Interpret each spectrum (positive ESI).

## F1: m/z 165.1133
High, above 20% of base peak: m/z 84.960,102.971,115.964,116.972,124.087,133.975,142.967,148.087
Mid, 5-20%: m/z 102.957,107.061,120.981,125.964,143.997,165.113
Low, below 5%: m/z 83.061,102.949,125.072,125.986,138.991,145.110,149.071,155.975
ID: Ion formula probably C8H13N4+. Some main peaks are unassigned, so the spectrum may be mixed. tR 11.0 min.

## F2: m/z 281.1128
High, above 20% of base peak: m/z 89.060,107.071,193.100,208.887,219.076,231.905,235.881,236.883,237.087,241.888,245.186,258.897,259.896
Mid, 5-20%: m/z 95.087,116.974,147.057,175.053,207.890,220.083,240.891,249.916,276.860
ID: Ion formula probably C13H17N2O5+. This spectrum alone may not be enough to confirm it. Some main peaks are unassigned, so the spectrum may be mixed. tR 10.9 min.

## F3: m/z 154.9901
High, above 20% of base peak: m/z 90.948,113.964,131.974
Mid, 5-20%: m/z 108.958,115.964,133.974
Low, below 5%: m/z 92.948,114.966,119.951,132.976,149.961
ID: Likely inorganic or metal-containing ion. tR 11.0 min.

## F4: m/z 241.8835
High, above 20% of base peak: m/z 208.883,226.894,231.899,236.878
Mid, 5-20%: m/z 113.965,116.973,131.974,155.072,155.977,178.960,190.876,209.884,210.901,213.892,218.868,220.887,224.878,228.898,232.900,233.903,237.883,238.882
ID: Likely inorganic or metal-containing ion. tR 11.0 min.

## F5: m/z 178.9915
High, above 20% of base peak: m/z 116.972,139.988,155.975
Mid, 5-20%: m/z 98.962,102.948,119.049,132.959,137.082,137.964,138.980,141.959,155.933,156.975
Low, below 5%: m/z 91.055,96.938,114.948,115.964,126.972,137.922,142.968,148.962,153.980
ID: Likely inorganic or metal-containing ion. tR 10.9 min.

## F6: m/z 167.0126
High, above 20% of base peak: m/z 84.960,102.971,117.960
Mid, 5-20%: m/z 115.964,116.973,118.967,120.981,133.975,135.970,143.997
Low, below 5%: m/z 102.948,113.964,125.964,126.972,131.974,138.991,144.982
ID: Likely inorganic or metal-containing ion. tR 11.0 min.

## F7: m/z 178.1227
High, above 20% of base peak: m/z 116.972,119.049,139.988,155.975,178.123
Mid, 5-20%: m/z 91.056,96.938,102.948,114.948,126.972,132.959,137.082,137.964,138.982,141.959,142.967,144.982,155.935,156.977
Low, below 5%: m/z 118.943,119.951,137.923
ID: Ion formula probably C11H16NO+. Some main peaks are unassigned, so the spectrum may be mixed. tR 11.0 min.

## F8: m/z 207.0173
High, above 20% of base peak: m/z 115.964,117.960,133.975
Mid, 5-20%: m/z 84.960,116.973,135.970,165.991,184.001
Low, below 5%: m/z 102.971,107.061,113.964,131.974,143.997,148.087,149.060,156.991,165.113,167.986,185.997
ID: Likely inorganic or metal-containing ion. tR 11.0 min.

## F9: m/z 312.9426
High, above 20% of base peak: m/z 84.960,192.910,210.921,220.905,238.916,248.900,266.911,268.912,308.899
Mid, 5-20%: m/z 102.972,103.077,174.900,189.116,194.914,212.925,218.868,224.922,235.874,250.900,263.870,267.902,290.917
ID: Likely inorganic or metal-containing ion. tR 11.0 min.

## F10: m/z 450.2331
High, above 20% of base peak: m/z 155.070,173.081 [C8H13O4+],433.206 [C20H33O10+ (loss of NH3)],434.210
Mid, 5-20%: m/z 111.044 [C6H7O2+],156.073,217.107 [C10H17O5+],389.180 [C18H29O9+ (loss of C2H7NO)]
Low, below 5%: m/z 83.050 [C5H7O+],127.075,129.055,174.085,199.096,218.110,261.134,345.154,390.184,435.211
ID: Likely 1,4,7,14,17,20-hexaoxacyclohexacosane-8,13,21,26-tetrone, O=C1CCCCC(=O)OCCOCCOC(=O)CCCCC(=O)OCCOCCO1 (C20H32O10, [M+NH4]+). Class: Carboxylic acids and derivatives. tR 11.0 min.
Structure candidates for C20H32O10 [M+NH4]+, most likely first: 1,4,7,14,17,20-hexaoxacyclohexacosane-8,13,21,26-tetrone, O=C1CCCCC(=O)OCCOCCOC(=O)CCCCC(=O)OCCOCCO1, p=0.74; not listed, p=0.26

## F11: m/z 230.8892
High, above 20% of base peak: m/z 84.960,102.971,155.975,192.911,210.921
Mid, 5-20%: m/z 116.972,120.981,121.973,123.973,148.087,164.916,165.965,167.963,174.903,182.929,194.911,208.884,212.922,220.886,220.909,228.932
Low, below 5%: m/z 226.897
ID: Likely inorganic or metal-containing ion. tR 11.0 min.

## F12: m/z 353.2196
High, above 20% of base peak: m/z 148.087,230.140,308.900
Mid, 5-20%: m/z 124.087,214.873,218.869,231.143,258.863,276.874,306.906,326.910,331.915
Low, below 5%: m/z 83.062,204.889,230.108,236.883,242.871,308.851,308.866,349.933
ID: Probably not a sample metabolite as such: magnesium adduct ion, MgC13H35N3O4S+. tR 11.0 min.

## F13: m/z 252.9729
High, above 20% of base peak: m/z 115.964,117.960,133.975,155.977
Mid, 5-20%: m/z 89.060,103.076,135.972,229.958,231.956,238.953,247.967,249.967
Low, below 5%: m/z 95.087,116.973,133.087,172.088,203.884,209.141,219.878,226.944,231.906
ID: Likely inorganic or metal-containing ion. tR 10.9 min.

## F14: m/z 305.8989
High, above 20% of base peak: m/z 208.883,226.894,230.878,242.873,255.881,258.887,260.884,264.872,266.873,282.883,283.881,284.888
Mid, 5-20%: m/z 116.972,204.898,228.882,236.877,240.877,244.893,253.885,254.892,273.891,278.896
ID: Likely inorganic or metal-containing ion. tR 11.0 min.

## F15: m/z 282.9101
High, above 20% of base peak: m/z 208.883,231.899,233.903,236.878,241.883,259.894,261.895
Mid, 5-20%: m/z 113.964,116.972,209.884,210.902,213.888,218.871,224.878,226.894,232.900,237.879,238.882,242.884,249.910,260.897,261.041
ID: Likely inorganic or metal-containing ion. tR 11.0 min.

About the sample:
Sample origin: Homo sapiens
Instrument: Q Exactive
Study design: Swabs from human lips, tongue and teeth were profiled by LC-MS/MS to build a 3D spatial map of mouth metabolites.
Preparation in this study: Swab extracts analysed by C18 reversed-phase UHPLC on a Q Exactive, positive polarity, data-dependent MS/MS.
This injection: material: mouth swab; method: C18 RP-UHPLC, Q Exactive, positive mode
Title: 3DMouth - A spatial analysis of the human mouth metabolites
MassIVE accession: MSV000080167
